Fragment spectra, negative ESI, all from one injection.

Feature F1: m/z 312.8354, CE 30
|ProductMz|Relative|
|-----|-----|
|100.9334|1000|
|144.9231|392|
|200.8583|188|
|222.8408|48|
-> Reads as inorganic or metal-containing ion. Estimated probability 0.80. RT 6.7 min.

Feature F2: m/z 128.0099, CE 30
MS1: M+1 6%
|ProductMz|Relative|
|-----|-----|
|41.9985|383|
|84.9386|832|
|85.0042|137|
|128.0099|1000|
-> The ion is C3H2N3O3-. RT 6.7 min.

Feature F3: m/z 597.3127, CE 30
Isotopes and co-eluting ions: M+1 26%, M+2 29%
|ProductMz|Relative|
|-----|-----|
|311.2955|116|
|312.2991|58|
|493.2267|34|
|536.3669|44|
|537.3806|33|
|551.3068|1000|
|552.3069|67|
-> Formula candidates: C27H49O14- (score 0.54, explains 50%); C38H46O4P- (score 0.08, explains 44%). Assuming C27H49O14-: fragment formulas: 551.3068 C26H47O12-, 311.2955 C20H39O2-. Neutral losses: CH2O2 to 551.3068. RT 6.6 min.

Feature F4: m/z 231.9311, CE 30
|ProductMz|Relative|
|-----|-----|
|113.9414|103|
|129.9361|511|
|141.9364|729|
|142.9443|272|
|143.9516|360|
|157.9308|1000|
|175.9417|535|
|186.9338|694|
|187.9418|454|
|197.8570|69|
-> Reads as inorganic or metal-containing ion. Estimated probability 0.80. RT 6.7 min.

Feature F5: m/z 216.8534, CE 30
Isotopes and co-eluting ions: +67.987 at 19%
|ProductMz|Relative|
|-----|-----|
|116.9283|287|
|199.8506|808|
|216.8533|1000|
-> Reads as inorganic or metal-containing ion. Estimated probability 0.80. RT 6.6 min.

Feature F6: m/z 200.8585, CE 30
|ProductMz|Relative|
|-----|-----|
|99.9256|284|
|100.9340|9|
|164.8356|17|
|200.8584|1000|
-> Reads as inorganic or metal-containing ion. Estimated probability 0.65. RT 6.7 min.

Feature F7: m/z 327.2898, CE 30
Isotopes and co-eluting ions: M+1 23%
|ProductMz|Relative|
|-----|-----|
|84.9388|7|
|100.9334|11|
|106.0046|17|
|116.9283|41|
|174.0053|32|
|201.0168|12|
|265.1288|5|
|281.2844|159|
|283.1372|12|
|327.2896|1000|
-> Tentative composition C20H39O3-. This scan alone may not settle the call. Estimated probability 0.81. RT 6.6 min.
Peak formulas, by exact mass: m/z 281.2844 C19H37O-; m/z 327.2896 C20H39O3- precursor

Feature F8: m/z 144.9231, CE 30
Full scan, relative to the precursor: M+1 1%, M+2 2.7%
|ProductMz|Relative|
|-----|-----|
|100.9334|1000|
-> Reads as inorganic or metal-containing ion. This scan alone may not settle the call. Estimated probability 0.78. RT 6.7 min.

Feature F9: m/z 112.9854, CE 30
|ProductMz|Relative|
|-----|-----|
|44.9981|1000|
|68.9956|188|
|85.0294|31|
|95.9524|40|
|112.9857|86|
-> The ion is C2F3O2-. Some main peaks are unassigned, so the spectrum may be mixed. RT 6.6 min.

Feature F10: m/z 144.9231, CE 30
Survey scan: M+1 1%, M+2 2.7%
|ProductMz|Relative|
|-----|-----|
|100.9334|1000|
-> Reads as inorganic or metal-containing ion. This scan alone may not settle the call. Estimated probability 0.78. RT 6.7 min.

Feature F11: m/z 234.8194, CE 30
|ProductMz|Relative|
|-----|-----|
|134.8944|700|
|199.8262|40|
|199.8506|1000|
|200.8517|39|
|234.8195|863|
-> Reads as inorganic or metal-containing ion. Estimated probability 0.80. RT 6.6 min.

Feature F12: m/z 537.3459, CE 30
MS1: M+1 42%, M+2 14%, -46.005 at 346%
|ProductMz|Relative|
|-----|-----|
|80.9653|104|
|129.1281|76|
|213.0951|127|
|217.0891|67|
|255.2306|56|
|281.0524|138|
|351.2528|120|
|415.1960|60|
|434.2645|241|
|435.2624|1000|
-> Unassigned. RT 6.7 min.

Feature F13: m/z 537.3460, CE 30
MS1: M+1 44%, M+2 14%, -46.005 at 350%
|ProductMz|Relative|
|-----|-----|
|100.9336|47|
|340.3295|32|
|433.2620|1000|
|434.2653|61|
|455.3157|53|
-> Formula candidates: C27H53O8S- (score 0.16, explains 55%). RT 6.6 min.

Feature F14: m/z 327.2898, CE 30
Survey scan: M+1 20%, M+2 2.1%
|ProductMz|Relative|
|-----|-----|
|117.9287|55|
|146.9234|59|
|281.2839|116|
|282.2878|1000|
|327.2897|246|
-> Tentative composition C20H39O3-. Some main peaks are unassigned, so the spectrum may be mixed. RT 6.6 min.

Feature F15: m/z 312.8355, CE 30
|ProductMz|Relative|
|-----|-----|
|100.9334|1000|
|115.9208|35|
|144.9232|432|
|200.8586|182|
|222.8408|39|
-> Reads as inorganic or metal-containing ion. Estimated probability 0.80. RT 6.6 min.

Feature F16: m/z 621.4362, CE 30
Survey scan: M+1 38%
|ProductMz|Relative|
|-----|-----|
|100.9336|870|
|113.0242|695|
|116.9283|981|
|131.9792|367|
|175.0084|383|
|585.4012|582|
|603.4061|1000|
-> The ion is C36H61O8-. This scan alone may not settle the call. Some main peaks are unassigned, so the spectrum may be mixed. RT 6.6 min.

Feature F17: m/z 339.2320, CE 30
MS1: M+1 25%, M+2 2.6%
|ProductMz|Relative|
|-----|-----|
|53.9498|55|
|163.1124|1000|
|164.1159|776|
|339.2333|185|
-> Likely formula C23H32O2 ([M-H]-, ion C23H31O2-). Class: Benzene and substituted derivatives. Estimated probability 0.85. RT 6.6 min.
Chance of each structure for C23H32O2 [M-H]-: 2,2`-Methylenebis(6-tert-butyl-p-cresol), Cc1cc(Cc2cc(C)cc(C(C)(C)C)c2O)c(O)c(C(C)(C)C)c1 48%; not listed 52%
Peak formulas, by exact mass: m/z 163.1124 C11H15O-; m/z 339.2333 C23H31O2- precursor

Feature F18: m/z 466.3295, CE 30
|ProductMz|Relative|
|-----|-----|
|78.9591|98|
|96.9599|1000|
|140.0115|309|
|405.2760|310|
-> Tentative composition C23H49NO6P-. The spectrum may be mixed. RT 6.6 min.

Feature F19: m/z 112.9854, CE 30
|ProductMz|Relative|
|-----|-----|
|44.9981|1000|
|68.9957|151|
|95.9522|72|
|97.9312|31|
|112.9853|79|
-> Tentative composition C2F3O2-. Some main peaks are unassigned, so the spectrum may be mixed. RT 6.7 min.

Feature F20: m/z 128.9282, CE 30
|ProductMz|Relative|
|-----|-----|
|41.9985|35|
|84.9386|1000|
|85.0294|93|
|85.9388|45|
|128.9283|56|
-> Reads as inorganic or metal-containing ion. Estimated probability 0.80. RT 6.7 min.

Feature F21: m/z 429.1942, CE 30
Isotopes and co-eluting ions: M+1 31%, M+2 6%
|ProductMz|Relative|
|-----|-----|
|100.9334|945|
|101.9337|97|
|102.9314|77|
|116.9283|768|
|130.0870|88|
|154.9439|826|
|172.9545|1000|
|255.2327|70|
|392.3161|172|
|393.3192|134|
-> Not annotated. RT 6.7 min.

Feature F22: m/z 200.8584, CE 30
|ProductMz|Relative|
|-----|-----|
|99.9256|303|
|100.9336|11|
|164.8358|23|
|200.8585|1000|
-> Reads as inorganic or metal-containing ion. Estimated probability 0.80. RT 6.6 min.

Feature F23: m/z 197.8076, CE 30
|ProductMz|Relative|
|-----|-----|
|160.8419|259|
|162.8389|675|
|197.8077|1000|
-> Reads as inorganic or metal-containing ion. Estimated probability 0.65. RT 6.7 min.

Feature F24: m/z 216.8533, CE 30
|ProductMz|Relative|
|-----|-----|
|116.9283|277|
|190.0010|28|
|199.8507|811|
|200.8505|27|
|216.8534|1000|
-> Reads as inorganic or metal-containing ion. Estimated probability 0.80. RT 6.7 min.

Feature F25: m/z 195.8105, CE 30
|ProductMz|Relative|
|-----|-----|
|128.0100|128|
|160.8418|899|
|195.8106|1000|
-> Reads as inorganic or metal-containing ion. This scan alone may not settle the call. Estimated probability 0.78. RT 6.8 min.

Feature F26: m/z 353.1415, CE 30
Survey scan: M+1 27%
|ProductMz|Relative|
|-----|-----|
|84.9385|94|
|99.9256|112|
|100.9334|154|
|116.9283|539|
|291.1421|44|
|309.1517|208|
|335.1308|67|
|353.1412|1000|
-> Neutral losses: H2O to 335.1308, CO2 to 309.1517. RT 6.7 min.

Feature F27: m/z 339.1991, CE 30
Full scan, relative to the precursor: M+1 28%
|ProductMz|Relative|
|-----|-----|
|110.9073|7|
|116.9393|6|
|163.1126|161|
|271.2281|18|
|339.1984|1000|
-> Tentative composition C19H31O3S-. This scan alone may not settle the call. Estimated probability 0.79. RT 6.6 min.
Peak formulas, by exact mass: m/z 163.1126 C11H15O-; m/z 339.1984 C19H31O3S- precursor

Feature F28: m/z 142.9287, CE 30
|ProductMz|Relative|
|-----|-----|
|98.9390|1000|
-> Reads as inorganic or metal-containing ion. This scan alone may not settle the call. Estimated probability 0.78. RT 6.7 min.

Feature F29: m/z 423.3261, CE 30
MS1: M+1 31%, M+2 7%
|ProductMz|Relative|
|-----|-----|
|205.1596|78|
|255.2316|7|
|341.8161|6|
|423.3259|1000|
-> Likely formula C29H44O2 ([M-H]-, ion C29H43O2-). Class: Benzene and substituted derivatives. Estimated probability 0.87. RT 6.6 min.
Chance of each structure for C29H44O2 [M-H]-: CC(C)(C)c1cc(Cc2cc(C(C)(C)C)cc(C(C)(C)C)c2O)c(O)c(C(C)(C)C)c1 13%; CC(C)(C)CC(C)(C)c1ccc(O)c(Cc2cc(C(C)(C)CC(C)(C)C)ccc2O)c1 8%; not listed 79%
Peak formulas, by exact mass: m/z 205.1596 C14H21O-; m/z 255.2316 C16H31O2-; m/z 423.3259 C29H43O2- precursor

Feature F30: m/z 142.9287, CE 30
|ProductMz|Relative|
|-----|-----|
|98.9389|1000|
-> Reads as inorganic or metal-containing ion. This scan alone may not settle the call. Estimated probability 0.78. RT 6.7 min.

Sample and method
Sample origin: Mus musculus
Mass spectrometer: Thermo Orbitrap Exploris 120
Preparation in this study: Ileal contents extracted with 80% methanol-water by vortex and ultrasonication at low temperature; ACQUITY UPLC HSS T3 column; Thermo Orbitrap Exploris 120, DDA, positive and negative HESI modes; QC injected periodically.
Time: 8 weeks
Strain: C57BL/6J
Dose: 0 mg/kg
Extract: 80% methanol-water
Treatment: saline control (gavage)
Material: ileal contents
Dataset: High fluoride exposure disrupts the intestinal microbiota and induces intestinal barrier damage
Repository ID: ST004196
